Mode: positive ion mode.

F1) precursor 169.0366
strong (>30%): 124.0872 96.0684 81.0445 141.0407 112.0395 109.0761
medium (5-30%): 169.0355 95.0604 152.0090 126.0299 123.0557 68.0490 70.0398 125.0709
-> Ion formula C5H5N4O3+; adduct and structure open. Some main peaks are unassigned, so the spectrum may be mixed. Elutes at 0.7 min.

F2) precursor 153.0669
strong (>30%): 110.0715 153.0661 136.0397 [C7H6NO2+ loss of NH3] 108.0447 [C6H6NO+ loss of CH3NO]
medium (5-30%): 83.0601 [C4H7N2+ loss of C3H2O2] 95.0605 [C5H7N2+ loss of C2H2O2] 82.0525 110.0603 [C6H8NO+ loss of HNCO] 92.0497 [C6H6N+ loss of CH3NO2] 80.0492 [C5H6N+ loss of C2H3NO2] 56.0492 [C3H6N+ loss of C4H3NO2] 96.0443 [C5H6NO+ loss of C2H3NO] 53.0383 [C4H5+ loss of C3H4N2O2] 93.0449 [C5H5N2+ loss of C2H4O2]
-> Likely formula C7H8N2O2 ([M+H]+, ion C7H9N2O2+). Estimated probability 0.83. Elutes at 0.7 min.

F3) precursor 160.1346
strong (>30%): 60.0803 [C3H10N+ loss of C5H8O2] 103.0390 55.0537 [C4H7+ loss of C4H11NO2] 101.0598 [C5H9O2+ loss of C3H9N] 58.0645 [C3H8N+ loss of C5H10O2] 85.0281 [C4H5O2+ loss of C4H13N] 102.0913 [C5H12NO+ loss of C3H6O] 83.0487 [C5H7O+ loss of C3H11NO]
medium (5-30%): 160.1328 [C8H18NO2+ precursor] 61.0393 59.0485 [C3H7O+ loss of C5H11NO] 70.0645 [C4H8N+ loss of C4H10O2] 98.0595 [C5H8NO+ loss of C3H10O] 59.0726
-> [M]+ of C8H18NO2; best candidate, uncertain: (2-hydroxy-4-oxopentyl)-trimethylazanium, CC(=O)CC(O)C[N+](C)(C)C. Likely class: Organonitrogen compounds. Estimated probability 0.54. Elutes at 0.8 min.
Chance of each structure: (2-hydroxy-4-oxopentyl)-trimethylazanium, CC(=O)CC(O)C[N+](C)(C)C as [M]+, p=0.54; 4-aminovaleric acid betaine, CC(CCC(=O)[O-])[N+](C)(C)C as [M+H]+, p=0.04; something else, p=0.42

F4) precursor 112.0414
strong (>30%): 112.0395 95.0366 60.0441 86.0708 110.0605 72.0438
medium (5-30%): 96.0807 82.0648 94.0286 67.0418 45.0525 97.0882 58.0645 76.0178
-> No formula scored well. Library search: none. Elutes at 0.8 min.

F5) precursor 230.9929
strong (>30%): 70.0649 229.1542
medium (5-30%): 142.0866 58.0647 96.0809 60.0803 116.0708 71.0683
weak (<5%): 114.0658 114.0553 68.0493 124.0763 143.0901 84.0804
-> No formula scored well. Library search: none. Elutes at 0.8 min.

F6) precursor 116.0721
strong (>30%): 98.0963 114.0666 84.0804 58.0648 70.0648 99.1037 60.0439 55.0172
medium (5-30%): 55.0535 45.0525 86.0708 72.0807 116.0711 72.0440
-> Likely formula C5H9NO2 ([M+H]+, ion C5H10NO2+). Elutes at 0.9 min.

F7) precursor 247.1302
strong (>30%): 72.0805 [C4H10N+ loss of C6H9NO5] 84.0442 [C4H6NO+ loss of C6H13NO4] 118.0865 [C5H12NO2+ loss of C5H7NO3]
medium (5-30%): 86.0961 [C5H12N+ loss of C5H7NO5] 132.0658 [C5H10NO3+ loss of C5H9NO2] 85.0283 [C4H5O2+ loss of C6H14N2O3] 114.0667 56.0489 [C3H6N+ loss of C7H13NO5] 130.0499 [C5H8NO3+ loss of C5H11NO2] 86.0595 [C4H8NO+ loss of C6H11NO4] 184.0966 [C9H14NO3+ loss of CH5NO2] 70.0651 [C4H8N+ loss of C6H11NO5] 55.0540 [C4H7+ loss of C6H12N2O5] 116.0709 [C5H10NO2+ loss of C5H9NO3]
-> [M+H]+ of C10H18N2O5; best candidate, uncertain: gamma-glutamylvaline, CC(C)C(NC(=O)CCC(N)C(=O)O)C(=O)O. Likely class: Carboxylic acids and derivatives. Estimated probability 0.67. Elutes at 0.9 min.
Chance of each structure for C10H18N2O5 [M+H]+: gamma-glutamylvaline, CC(C)C(NC(=O)CCC(N)C(=O)O)C(=O)O, p=0.67; 2-amino-5-[[(1S)-1-carboxybutyl]amino]-5-oxopentanoic acid, CCCC(NC(=O)CCC(N)C(=O)O)C(=O)O, p=0.04; something else, p=0.29

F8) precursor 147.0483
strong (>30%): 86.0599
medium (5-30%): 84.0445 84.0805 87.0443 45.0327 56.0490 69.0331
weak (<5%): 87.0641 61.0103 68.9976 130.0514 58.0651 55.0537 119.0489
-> By mass alone: 87.0443 C4H7O2+, 45.0327 C2H5O+. No formula scored well. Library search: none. Elutes at 0.9 min.

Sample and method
Source: Homo sapiens
MS platform: impact II
Method: reversed-phase, positive mode
Material: urine
Dose: High concentration
Dataset: MetaboLights MTBLS1572 - GNPS Comparison of Full-Scan, Data-Dependent, and Data-Independent Acquisition Modes in Liquid Chromatography-Mass Spectrometry Based Untargeted Metabolomics.
Tags: GNPS Metabolomics MetaboLights
